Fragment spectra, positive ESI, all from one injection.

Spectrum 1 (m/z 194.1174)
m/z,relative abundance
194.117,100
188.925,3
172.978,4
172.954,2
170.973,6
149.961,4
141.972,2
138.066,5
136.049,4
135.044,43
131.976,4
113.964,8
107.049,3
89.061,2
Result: Composition C11H16NO2+; not identified further. This scan alone may not settle the call. RT = 42 s.
Fragment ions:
194.117 C11H16NO2+ precursor
135.044 C8H7O2+ loss of C3H9N
107.049 C7H7O+ loss of C4H9NO

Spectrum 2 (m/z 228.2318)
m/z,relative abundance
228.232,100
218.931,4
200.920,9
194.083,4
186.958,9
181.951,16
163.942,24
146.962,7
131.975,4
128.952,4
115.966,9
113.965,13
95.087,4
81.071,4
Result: Best ion formula, uncertain: C14H30NO+. This scan alone may not settle the call. RT = 42 s

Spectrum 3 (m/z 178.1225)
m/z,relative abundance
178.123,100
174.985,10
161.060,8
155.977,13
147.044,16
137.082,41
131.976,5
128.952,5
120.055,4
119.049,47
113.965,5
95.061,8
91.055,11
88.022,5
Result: Best ion formula, uncertain: C11H16NO+. This scan alone may not settle the call. RT = 43 s

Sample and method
Listed for the study as a whole: Homo sapiens, environmental samples
Mass spectrometer: Orbitrap (Q-Exactive)
Preparation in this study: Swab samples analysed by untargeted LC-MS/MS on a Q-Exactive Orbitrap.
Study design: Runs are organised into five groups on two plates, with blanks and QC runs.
Sample: material: swab
Accession: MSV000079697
